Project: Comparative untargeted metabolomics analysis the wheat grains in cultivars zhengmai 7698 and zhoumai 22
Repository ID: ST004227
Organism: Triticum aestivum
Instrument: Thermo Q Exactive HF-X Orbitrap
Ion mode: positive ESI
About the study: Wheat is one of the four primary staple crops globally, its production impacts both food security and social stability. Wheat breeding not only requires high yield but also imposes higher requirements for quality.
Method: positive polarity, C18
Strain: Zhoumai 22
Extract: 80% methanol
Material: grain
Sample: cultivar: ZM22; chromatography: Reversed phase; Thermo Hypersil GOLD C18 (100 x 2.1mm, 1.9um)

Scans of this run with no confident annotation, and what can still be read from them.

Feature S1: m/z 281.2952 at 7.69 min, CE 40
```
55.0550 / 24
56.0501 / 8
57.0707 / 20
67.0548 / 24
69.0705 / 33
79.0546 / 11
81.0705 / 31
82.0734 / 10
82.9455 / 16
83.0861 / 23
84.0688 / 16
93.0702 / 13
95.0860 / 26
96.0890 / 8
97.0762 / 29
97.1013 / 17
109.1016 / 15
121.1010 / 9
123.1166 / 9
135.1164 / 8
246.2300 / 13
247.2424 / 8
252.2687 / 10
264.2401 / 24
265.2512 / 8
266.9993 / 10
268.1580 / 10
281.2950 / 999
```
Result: Best ion formula, uncertain: C18H37N2+. Another ion of the same compound would help confirm this. The spectrum may be mixed.
Peaks: 55.0550 = C4H7+ | 56.0501 = C3H6N+ | 57.0707 = C4H9+ | 67.0548 = C5H7+ | 69.0705 = C5H9+ | 79.0546 = C6H7+ | 81.0705 = C6H9+ | 83.0861 = C6H11+ | 93.0702 = C7H9+ | 95.0860 = C7H11+ | 97.0762 = C5H9N2+ | 97.1013 = C7H13+ | 109.1016 = C8H13+ | 121.1010 = C9H13+ | 123.1166 = C9H15+ | 135.1164 = C10H15+ | 252.2687 = C17H34N+ | 281.2950 = C18H37N2+ (precursor)

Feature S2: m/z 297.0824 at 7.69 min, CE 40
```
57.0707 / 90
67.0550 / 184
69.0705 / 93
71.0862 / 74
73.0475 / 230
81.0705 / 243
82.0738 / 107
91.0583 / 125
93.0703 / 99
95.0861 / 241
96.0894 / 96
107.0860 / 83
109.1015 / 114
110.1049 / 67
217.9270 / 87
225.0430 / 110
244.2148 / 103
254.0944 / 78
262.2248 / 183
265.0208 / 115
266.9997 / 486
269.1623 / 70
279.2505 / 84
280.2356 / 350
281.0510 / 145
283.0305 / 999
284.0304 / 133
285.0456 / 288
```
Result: Fragments with one fitting formula: 95.0861 C7H11+, 93.0703 C7H9+, 81.0705 C6H9+, 71.0862 C5H11+, 69.0705 C5H9+, 67.0550 C5H7+, 57.0707 C4H9+. The spectrum may be mixed.

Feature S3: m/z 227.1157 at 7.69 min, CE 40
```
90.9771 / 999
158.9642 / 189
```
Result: The ion is C12H16N2NaO+. Another ion of the same compound would help confirm this. Some main peaks are unassigned, so the spectrum may be mixed. The spectrum may be mixed.

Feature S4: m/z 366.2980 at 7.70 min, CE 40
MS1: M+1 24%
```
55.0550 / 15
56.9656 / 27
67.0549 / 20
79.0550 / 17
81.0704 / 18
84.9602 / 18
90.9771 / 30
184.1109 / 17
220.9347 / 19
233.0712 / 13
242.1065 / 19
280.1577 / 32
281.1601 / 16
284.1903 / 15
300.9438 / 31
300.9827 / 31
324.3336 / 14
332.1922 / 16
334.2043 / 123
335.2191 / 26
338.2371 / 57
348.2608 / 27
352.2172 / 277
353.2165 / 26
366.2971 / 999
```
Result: Fragments with one fitting formula: 81.0704 C6H9+, 79.0550 C6H7+, 67.0549 C5H7+, 55.0550 C4H7+.

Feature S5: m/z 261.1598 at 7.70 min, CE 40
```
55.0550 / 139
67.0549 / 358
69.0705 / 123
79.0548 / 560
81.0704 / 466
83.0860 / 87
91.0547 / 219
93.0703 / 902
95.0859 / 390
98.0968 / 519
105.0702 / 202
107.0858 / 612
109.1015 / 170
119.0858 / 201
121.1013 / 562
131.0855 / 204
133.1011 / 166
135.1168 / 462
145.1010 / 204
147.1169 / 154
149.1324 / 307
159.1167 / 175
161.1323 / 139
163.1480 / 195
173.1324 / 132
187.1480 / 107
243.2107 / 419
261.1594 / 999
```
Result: Ion C15H21N2O2+, likely [M+H]+ of C15H20N2O2; structure open. The spectrum may be mixed.
Peaks: 55.0550 = C4H7+ | 67.0549 = C5H7+ | 69.0705 = C5H9+ | 79.0548 = C6H7+ | 81.0704 = C6H9+ | 83.0860 = C6H11+ | 91.0547 = C7H7+ | 93.0703 = C7H9+ | 95.0859 = C7H11+ | 98.0968 = C6H12N+ | 105.0702 = C8H9+ | 107.0858 = C8H11+ | 109.1015 = C8H13+ | 119.0858 = C9H11+ | 121.1013 = C9H13+ | 131.0855 = C10H11+ | 133.1011 = C10H13+ | 135.1168 = C10H15+ | 145.1010 = C11H13+ | 147.1169 = C11H15+ | 149.1324 = C11H17+ | 159.1167 = C12H15+ | 161.1323 = C12H17+ | 163.1480 = C12H19+ | 173.1324 = C13H17+ | 187.1480 = C14H19+ | 261.1594 = C15H21N2O2+ (precursor)

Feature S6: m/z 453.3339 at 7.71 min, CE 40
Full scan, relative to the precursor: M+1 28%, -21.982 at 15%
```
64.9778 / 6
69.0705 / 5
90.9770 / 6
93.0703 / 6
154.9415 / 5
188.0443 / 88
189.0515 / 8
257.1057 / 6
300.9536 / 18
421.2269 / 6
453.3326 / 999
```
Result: Fragments with one fitting formula: 93.0703 C7H9+, 69.0705 C5H9+.

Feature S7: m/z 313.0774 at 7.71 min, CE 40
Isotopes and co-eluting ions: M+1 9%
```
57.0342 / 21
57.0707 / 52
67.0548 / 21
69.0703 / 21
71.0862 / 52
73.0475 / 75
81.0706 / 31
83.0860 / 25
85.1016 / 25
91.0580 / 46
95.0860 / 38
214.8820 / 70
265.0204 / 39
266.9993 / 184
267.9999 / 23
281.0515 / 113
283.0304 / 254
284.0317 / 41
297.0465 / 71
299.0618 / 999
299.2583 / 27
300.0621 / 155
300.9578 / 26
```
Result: Neutral losses: CH4O to 281.0515. Fragments with one fitting formula: 71.0862 C5H11+, 57.0707 C4H9+.

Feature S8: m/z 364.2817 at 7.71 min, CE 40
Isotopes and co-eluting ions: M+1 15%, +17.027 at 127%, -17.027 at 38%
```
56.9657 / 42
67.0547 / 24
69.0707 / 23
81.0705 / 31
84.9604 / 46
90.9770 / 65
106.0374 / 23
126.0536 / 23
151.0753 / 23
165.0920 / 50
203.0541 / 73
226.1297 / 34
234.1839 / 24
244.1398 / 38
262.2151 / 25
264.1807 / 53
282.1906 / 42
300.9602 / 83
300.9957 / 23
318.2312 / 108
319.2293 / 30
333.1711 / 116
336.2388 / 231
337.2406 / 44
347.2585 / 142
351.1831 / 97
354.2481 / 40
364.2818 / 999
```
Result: Fragments with one fitting formula: 81.0705 C6H9+, 69.0707 C5H9+, 67.0547 C5H7+.

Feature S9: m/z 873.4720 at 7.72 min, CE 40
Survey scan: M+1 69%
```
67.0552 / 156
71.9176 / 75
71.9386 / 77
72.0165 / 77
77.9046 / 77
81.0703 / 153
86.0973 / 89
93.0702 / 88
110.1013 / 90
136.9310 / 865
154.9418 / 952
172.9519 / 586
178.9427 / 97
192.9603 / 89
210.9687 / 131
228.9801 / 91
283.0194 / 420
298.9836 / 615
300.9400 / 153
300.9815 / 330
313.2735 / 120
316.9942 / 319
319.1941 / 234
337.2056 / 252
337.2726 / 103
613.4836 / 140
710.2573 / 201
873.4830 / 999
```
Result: Fragments with one fitting formula: 93.0702 C7H9+, 86.0973 C5H12N+, 81.0703 C6H9+.

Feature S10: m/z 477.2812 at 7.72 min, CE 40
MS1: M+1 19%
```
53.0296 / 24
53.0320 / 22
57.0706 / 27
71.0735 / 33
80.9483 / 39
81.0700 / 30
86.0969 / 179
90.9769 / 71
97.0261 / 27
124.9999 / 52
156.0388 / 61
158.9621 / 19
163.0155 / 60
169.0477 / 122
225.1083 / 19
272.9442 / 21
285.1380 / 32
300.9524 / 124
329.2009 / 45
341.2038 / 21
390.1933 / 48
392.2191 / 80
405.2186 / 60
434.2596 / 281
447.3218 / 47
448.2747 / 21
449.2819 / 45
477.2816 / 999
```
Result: Fragments with one fitting formula: 86.0969 C5H12N+, 81.0700 C6H9+, 57.0706 C4H9+.

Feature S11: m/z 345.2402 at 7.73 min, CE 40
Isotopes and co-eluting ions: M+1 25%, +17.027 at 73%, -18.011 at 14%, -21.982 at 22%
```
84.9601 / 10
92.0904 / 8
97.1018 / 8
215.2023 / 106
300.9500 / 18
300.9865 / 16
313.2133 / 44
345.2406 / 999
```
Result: Best ion formula, uncertain: C20H34NaO3+. Another ion of the same compound would help confirm this.

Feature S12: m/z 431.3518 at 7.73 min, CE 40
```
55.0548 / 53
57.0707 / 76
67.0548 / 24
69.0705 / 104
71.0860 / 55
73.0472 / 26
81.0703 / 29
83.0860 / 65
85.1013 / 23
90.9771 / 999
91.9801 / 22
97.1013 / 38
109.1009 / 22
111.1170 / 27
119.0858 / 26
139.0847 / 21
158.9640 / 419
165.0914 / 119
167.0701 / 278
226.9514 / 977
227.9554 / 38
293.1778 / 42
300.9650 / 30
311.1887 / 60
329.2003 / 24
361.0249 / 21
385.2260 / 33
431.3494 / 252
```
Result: Fragments with one fitting formula: 83.0860 C6H11+, 71.0860 C5H11+, 69.0705 C5H9+, 57.0707 C4H9+, 55.0548 C4H7+. The spectrum may be mixed.

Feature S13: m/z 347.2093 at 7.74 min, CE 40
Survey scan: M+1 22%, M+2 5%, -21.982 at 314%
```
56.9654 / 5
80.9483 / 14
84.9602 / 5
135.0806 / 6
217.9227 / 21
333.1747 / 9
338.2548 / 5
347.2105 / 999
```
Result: The ion is C21H28N2NaO+. Another ion of the same compound would help confirm this.

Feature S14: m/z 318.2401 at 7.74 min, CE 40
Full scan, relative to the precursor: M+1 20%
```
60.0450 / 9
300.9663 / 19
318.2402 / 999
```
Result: The ion is C18H33NNaO2+. Another ion of the same compound would help confirm this.

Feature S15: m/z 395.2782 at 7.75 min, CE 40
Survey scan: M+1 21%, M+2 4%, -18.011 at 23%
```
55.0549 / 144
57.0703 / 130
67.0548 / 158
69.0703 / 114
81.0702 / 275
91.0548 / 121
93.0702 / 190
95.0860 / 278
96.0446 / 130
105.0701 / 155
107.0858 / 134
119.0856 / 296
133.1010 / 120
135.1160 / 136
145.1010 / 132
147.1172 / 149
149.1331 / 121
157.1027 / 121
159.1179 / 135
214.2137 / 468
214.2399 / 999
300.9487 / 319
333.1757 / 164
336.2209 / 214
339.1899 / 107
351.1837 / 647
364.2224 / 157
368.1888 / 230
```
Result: Fragments with one fitting formula: 159.1179 C12H15+, 149.1331 C11H17+, 147.1172 C11H15+, 145.1010 C11H13+, 133.1010 C10H13+, 119.0856 C9H11+, 107.0858 C8H11+, 105.0701 C8H9+, 96.0446 C5H6NO+, 95.0860 C7H11+, 93.0702 C7H9+, 91.0548 C7H7+, 81.0702 C6H9+, 69.0703 C5H9+, 67.0548 C5H7+, 57.0703 C4H9+, 55.0549 C4H7+.

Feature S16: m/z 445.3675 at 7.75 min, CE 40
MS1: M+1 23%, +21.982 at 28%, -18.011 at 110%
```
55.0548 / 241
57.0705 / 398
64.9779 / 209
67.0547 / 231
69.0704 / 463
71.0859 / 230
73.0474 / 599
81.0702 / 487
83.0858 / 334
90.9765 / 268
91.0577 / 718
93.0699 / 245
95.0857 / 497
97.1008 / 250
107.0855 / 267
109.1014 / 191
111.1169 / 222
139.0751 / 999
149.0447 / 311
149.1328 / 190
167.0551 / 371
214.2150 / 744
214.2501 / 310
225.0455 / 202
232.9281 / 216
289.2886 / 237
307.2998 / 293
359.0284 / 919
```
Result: Best ion formula, uncertain: C29H49O3+.
Peaks: 55.0548 = C4H7+ | 57.0705 = C4H9+ | 67.0547 = C5H7+ | 69.0704 = C5H9+ | 71.0859 = C5H11+ | 81.0702 = C6H9+ | 83.0858 = C6H11+ | 93.0699 = C7H9+ | 95.0857 = C7H11+ | 97.1008 = C7H13+ | 107.0855 = C8H11+ | 109.1014 = C8H13+ | 111.1169 = C8H15+ | 139.0751 = C8H11O2+ | 149.1328 = C11H17+ | 289.2886 = C21H37+ | 307.2998 = C21H39O+

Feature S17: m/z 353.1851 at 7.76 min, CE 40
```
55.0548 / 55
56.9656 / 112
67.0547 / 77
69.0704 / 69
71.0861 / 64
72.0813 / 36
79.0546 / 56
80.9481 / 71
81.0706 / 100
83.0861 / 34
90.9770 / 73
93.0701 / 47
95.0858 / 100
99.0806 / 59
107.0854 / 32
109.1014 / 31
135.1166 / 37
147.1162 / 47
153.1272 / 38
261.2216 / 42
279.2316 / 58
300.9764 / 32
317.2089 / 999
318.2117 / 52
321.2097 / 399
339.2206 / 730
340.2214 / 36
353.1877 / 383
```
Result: Neutral losses: HCl to 317.2089. Fragments with one fitting formula: 99.0806 C6H11O+, 95.0858 C7H11+, 81.0706 C6H9+, 79.0546 C6H7+, 71.0861 C5H11+, 69.0704 C5H9+, 67.0547 C5H7+, 55.0548 C4H7+. The spectrum may be mixed.

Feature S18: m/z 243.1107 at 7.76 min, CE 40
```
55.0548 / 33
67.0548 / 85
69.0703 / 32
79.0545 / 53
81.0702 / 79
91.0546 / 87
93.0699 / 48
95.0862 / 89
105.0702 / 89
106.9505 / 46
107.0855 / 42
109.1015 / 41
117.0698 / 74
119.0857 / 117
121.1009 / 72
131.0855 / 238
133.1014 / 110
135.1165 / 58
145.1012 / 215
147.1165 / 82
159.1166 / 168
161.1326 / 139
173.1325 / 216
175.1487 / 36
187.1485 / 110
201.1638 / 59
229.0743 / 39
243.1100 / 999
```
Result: Tentatively O=c1cccc2n1CC1CC2CN(CO)C1 (C12H16N2O2, [M+Na]+). Another ion of the same compound would help confirm this. The spectrum may be mixed.
Peaks: 55.0548 = C4H7+ | 67.0548 = C5H7+ | 69.0703 = C5H9+ | 79.0545 = C6H7+ | 81.0702 = C6H9+ | 91.0546 = C7H7+ | 93.0699 = C7H9+ | 95.0862 = C7H11+ | 105.0702 = C8H9+ | 107.0855 = C8H11+ | 109.1015 = C8H13+ | 117.0698 = C9H9+ | 119.0857 = C9H11+ | 121.1009 = C9H13+ | 131.0855 = C10H11+ | 133.1014 = C10H13+ | 135.1165 = C10H15+ | 145.1012 = C11H13+ | 147.1165 = C11H15+ | 159.1166 = C12H15+ | 243.1100 = C12H16N2NaO2+ (precursor)

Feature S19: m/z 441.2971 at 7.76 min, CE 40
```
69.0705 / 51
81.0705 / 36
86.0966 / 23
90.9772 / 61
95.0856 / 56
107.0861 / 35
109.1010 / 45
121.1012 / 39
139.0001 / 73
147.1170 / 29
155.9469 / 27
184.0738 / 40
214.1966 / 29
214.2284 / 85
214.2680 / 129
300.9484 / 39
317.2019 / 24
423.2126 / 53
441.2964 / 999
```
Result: Fragments with one fitting formula: 147.1170 C11H15+, 121.1012 C9H13+, 109.1010 C8H13+, 107.0861 C8H11+, 95.0856 C7H11+, 86.0966 C5H12N+, 81.0705 C6H9+, 69.0705 C5H9+. The spectrum may be mixed.
